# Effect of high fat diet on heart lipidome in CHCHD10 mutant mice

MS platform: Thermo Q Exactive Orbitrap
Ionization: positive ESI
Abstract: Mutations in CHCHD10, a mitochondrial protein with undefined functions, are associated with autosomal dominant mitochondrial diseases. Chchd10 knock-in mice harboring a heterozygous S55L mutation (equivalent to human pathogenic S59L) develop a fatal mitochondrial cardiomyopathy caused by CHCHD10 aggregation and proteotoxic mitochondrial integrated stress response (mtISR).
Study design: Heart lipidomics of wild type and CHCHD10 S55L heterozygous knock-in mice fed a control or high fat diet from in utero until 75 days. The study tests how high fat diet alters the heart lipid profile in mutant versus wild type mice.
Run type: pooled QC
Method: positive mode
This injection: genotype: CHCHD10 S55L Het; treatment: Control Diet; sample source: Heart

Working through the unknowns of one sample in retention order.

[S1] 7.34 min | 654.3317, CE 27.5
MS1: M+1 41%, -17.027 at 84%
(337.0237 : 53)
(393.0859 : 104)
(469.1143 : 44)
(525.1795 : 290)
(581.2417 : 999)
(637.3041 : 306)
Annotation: [M+NH4]+ of C33H50O8P2; best candidate, uncertain: CC(C)(C)c1ccc(OP2(=O)OCC3(CO2)COP(=O)(Oc2ccc(C(C)(C)C)cc2C(C)(C)C)OC3)c(C(C)(C)C)c1. Class: Organic phosphoric acids and derivatives.
Candidates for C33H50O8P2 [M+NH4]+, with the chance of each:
0.65 CC(C)(C)c1ccc(OP2(=O)OCC3(CO2)COP(=O)(Oc2ccc(C(C)(C)C)cc2C(C)(C)C)OC3)c(C(C)(C)C)c1
0.35 none of these
Peak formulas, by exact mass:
637.3041 C33H51O8P2+ (NH3 lost)
581.2417 C29H43O8P2+ (C4H11N lost)
525.1795 C25H35O8P2+ (C8H19N lost)
393.0859 C15H23O8P2+
337.0237 C11H15O8P2+

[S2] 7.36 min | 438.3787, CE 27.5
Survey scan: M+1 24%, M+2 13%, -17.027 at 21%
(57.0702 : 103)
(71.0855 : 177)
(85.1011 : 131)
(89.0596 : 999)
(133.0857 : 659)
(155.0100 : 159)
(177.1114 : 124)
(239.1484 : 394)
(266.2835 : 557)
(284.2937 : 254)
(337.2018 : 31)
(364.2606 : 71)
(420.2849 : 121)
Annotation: Likely formula C23H48O6 ([M+NH4]+, ion C23H52NO6+). Class: Organooxygen compounds.
Candidates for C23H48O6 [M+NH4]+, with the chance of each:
0.12 CCCCCCCCCCCC(C)OCCOCCOCCOCCOCCO (in silico)
0.11 2-[2-[2-[2-(2-tridecoxyethoxy)ethoxy]ethoxy]ethoxy]ethanol, CCCCCCCCCCCCCOCCOCCOCCOCCOCCO
0.77 none of these
Peak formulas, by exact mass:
239.1484 C10H23O6+ (C13H29N lost)
85.1011 C6H13+
71.0855 C5H11+
57.0702 C4H9+

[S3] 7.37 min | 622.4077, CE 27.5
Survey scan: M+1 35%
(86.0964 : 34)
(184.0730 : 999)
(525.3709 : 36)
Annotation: Probably PC 23:1;O, C31H60NO9P, as [M+H]+.

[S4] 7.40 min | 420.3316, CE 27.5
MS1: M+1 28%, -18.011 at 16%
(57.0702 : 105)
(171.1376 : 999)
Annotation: Likely formula C22H42O6 ([M+NH4]+, ion C22H46NO6+).
Candidates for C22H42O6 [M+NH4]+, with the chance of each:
0.30 Triethylene glycol bis(2-ethylhexanoate), CCCCC(CC)C(=O)OCCOCCOCCOC(=O)C(CC)CCCC
0.06 CCCC(CCC)C(=O)OCCOCCOCCOC(=O)C(CCC)CCC (in silico)
0.64 none of these
Peak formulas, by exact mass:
171.1376 C10H19O2+
57.0702 C4H9+

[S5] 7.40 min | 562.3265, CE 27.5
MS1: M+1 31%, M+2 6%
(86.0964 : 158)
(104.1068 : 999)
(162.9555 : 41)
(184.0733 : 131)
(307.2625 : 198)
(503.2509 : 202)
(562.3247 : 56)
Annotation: Tentatively the lipid LPC 18:0 (C26H54NO7P, [M+K]+).
Peak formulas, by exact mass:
562.3247 C26H54KNO7P+ (precursor)
503.2509 C23H45KO7P+ (C3H9N lost)
307.2625 C20H35O2+
162.9555 C2H5KO4P+
104.1068 C5H14NO+
86.0964 C5H12N+

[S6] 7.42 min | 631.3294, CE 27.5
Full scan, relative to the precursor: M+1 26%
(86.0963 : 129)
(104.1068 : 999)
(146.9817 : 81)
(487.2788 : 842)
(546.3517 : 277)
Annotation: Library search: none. Formula: undetermined. Fragments with one fitting formula: 104.1068 C5H14NO+, 86.0963 C5H12N+. Commonly read as 104.1068 (choline), though other structures fit.

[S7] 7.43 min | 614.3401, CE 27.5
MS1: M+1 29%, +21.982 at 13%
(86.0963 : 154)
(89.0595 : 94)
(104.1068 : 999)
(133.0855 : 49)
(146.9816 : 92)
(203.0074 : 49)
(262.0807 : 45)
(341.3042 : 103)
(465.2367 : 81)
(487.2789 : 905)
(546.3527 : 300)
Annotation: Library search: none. Formula: undetermined. Fragments with one fitting formula: 104.1068 C5H14NO+, 89.0595 C4H9O2+, 86.0963 C5H12N+. Commonly read as 104.1068 (choline), 86.0963 (leucine or isoleucine immonium), though other structures fit.

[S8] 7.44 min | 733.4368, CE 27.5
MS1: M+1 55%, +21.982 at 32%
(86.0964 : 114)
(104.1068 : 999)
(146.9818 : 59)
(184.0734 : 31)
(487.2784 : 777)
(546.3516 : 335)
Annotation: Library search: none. Formula: undetermined. Fragments with one fitting formula: 104.1068 C5H14NO+, 86.0964 C5H12N+. Commonly read as 104.1068 (choline), though other structures fit.

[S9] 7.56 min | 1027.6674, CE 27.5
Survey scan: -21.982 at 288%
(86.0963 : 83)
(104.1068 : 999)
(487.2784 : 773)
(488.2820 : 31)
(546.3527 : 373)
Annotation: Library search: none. Formula: undetermined. Fragments with one fitting formula: 104.1068 C5H14NO+, 86.0963 C5H12N+. Commonly read as 104.1068 (choline), though other structures fit.

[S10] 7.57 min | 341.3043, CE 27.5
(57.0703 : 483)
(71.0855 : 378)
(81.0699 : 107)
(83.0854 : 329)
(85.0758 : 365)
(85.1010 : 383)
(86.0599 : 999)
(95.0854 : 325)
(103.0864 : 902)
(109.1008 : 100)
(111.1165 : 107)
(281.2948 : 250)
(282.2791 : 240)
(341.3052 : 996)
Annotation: Ion formula probably C21H41O3+.

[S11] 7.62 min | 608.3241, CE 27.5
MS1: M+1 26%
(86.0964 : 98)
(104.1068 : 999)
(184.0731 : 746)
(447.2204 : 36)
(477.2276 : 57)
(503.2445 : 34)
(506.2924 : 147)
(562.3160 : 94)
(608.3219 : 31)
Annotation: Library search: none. Formula: undetermined. Fragments with one fitting formula: 104.1068 C5H14NO+, 86.0964 C5H12N+. Commonly read as 104.1068 (choline), though other structures fit.

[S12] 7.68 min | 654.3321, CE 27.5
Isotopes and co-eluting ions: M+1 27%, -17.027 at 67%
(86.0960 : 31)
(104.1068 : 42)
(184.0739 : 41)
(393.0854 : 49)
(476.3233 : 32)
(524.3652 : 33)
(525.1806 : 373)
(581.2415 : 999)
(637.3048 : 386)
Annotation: Ion formula probably C33H54NO8P2+.
Candidates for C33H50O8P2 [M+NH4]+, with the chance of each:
0.33 CC(C)(C)c1ccc(OP2(=O)OCC3(CO2)COP(=O)(Oc2ccc(C(C)(C)C)cc2C(C)(C)C)OC3)c(C(C)(C)C)c1
0.67 none of these
Peak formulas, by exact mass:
637.3048 C33H51O8P2+ (NH3 lost)
581.2415 C29H43O8P2+ (C4H11N lost)
525.1806 C25H35O8P2+ (C8H19N lost)
393.0854 C15H23O8P2+

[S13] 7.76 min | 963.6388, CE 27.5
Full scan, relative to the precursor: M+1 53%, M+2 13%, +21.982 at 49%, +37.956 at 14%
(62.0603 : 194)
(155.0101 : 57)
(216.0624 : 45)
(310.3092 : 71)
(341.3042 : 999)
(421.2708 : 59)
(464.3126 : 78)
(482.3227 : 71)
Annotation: Ion formula probably C46H97N2O14P2+.
Peak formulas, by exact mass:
482.3227 C23H49NO7P+
464.3126 C23H47NO6P+
421.2708 C21H42O6P+
341.3042 C21H41O3+
310.3092 C20H40NO+
216.0624 C5H15NO6P+
155.0101 C3H8O5P+
62.0603 C2H8NO+

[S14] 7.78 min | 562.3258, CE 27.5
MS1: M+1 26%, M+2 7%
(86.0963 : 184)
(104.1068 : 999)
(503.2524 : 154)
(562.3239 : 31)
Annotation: Tentatively the lipid LPC 18:0 (C26H54NO7P, [M+K]+).
Peak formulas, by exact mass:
562.3239 C26H54KNO7P+ (precursor)
503.2524 C23H45KO7P+ (C3H9N lost)
104.1068 C5H14NO+
86.0963 C5H12N+

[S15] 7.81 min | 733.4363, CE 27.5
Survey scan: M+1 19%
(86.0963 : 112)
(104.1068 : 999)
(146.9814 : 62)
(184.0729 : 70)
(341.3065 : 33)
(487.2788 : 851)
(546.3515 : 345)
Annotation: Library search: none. Ranked ion formulas (unconfirmed): C38H61N4O10+ (82% of fragment height). Fragments with one fitting formula: 104.1068 C5H14NO+, 86.0963 C5H12N+. Commonly read as 104.1068 (choline), though other structures fit.

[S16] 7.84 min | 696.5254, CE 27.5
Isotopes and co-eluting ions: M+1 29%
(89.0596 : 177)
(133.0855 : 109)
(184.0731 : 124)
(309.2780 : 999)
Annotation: Tentatively CCCCCCCCC=CCCCCCCCC(=O)OCCOCCOCCOCCOCCOCCOCCOCCOCCO or a related isomer (C36H70O11, [M+NH4]+).
Candidates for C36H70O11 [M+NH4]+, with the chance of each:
0.63 CCCCCCCCC=CCCCCCCCC(=O)OCCOCCOCCOCCOCCOCCOCCOCCOCCO
0.37 none of these
Peak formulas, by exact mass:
309.2780 C20H37O2+
133.0855 C6H13O3+
89.0596 C4H9O2+

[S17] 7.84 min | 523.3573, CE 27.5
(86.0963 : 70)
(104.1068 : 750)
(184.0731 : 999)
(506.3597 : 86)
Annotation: The ion is C26H53NO7P+. Class: Glycerophospholipids. What was isolated is the M+1 isotope of that ion.

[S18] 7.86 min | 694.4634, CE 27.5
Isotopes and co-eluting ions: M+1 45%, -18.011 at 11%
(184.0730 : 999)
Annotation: Tentatively the lipid PS 29:0 (C35H68NO10P, [M+H]+).

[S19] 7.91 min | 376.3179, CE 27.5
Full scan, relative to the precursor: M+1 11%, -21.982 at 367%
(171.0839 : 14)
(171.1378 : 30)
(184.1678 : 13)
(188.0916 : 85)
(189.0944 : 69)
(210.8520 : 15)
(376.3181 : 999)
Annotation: The ion is C22H43NNaO2+. Another ion of the same compound would help confirm this.

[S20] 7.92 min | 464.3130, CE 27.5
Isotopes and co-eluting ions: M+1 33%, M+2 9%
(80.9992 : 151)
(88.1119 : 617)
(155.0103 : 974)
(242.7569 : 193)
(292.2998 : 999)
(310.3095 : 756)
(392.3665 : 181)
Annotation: Probably LPE O-18:2, C23H46NO6P, as [M+H]+.
Peak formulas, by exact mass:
310.3095 C20H40NO+ (C3H7O5P lost)
292.2998 C20H38N+ (C3H9O6P lost)
155.0103 C3H8O5P+
88.1119 C5H14N+

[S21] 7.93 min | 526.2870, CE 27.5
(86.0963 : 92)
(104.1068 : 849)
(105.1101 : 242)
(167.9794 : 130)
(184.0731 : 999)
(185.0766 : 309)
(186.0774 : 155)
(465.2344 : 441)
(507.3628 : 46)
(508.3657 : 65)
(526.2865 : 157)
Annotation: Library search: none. Formula: undetermined. Fragments with one fitting formula: 104.1068 C5H14NO+, 86.0963 C5H12N+. Commonly read as 104.1068 (choline), though other structures fit. The spectrum may be mixed.

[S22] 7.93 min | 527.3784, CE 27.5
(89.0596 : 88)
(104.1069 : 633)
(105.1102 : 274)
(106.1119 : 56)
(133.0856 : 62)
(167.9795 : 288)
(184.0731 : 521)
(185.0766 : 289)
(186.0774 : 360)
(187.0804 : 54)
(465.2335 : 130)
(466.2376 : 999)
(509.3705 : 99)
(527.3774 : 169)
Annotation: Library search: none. Formula: undetermined. Fragments with one fitting formula: 133.0856 C6H13O3+, 104.1069 C5H14NO+, 89.0596 C4H9O2+. Commonly read as 104.1069 (choline), though other structures fit. The spectrum may be mixed.

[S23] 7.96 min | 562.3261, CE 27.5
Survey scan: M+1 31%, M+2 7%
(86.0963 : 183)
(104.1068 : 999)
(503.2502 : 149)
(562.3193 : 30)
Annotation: Tentatively the lipid LPC 18:0 (C26H54NO7P, [M+K]+).
Peak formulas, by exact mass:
104.1068 C5H14NO+
86.0963 C5H12N+

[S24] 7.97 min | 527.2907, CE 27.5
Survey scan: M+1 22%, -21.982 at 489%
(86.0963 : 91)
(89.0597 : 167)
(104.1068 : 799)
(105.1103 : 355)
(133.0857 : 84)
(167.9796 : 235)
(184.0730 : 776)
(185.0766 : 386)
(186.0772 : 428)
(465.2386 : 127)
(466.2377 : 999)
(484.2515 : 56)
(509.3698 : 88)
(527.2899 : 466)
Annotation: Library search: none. Formula: undetermined. Fragments with one fitting formula: 133.0857 C6H13O3+, 104.1068 C5H14NO+, 89.0597 C4H9O2+, 86.0963 C5H12N+. Commonly read as 104.1068 (choline), 89.0597 (polyethylene glycol unit), though other structures fit.

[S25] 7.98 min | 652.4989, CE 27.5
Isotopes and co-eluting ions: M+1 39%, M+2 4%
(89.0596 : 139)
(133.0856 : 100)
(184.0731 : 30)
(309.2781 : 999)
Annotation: Tentatively CCCCCCCCC=CCCCCCCCC(=O)OCCOCCOCCOCCOCCOCCOCCOCCO or a related isomer (C34H66O10, [M+NH4]+). Class: Fatty Acyls.
Candidates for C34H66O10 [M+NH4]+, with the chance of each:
0.58 CCCCCCCCC=CCCCCCCCC(=O)OCCOCCOCCOCCOCCOCCOCCOCCO
0.42 none of these
Peak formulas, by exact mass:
309.2781 C20H37O2+

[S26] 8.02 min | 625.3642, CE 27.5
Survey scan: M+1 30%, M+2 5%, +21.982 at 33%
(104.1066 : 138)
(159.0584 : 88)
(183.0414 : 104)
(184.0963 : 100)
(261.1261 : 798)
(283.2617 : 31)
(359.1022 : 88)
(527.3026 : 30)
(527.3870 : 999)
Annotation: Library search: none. Formula: undetermined. Neutral losses: H3PO4 to 527.3870. Fragments with one fitting formula: 104.1066 C5H14NO+.

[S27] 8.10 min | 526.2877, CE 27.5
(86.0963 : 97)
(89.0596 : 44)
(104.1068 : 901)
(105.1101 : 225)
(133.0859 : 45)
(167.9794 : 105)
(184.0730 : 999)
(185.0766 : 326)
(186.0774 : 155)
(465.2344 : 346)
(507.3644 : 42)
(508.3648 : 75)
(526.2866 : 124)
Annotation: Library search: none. Ranked ion formulas (unconfirmed): C27H41N3NaO6+ (73% of fragment height). Fragments with one fitting formula: 104.1068 C5H14NO+, 86.0963 C5H12N+. Commonly read as 104.1068 (choline), though other structures fit. The spectrum may be mixed.

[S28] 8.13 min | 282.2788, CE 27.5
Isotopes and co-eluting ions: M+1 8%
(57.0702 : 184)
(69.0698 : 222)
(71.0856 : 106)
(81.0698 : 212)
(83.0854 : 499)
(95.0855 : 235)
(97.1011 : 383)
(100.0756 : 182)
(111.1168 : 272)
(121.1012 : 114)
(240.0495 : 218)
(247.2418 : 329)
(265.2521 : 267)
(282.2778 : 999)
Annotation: Likely formula C18H35NO ([M+H]+, ion C18H36NO+).
Peak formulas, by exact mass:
282.2778 C18H36NO+ (precursor)
265.2521 C18H33O+ (NH3 lost)
247.2418 C18H31+ (H2O + NH3 lost)
121.1012 C9H13+ (C9H23NO lost)
111.1168 C8H15+ (C10H21NO lost)
100.0756 C5H10NO+ (C13H26 lost)
97.1011 C7H13+ (C11H23NO lost)
95.0855 C7H11+ (C11H25NO lost)
83.0854 C6H11+ (C12H25NO lost)
81.0698 C6H9+
71.0856 C5H11+
69.0698 C5H9+
57.0702 C4H9+

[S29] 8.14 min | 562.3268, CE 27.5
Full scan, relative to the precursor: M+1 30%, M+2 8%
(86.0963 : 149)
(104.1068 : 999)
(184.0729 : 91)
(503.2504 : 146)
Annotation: Tentatively the lipid LPC 18:0 (C26H54NO7P, [M+K]+).
Peak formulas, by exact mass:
104.1068 C5H14NO+
86.0963 C5H12N+
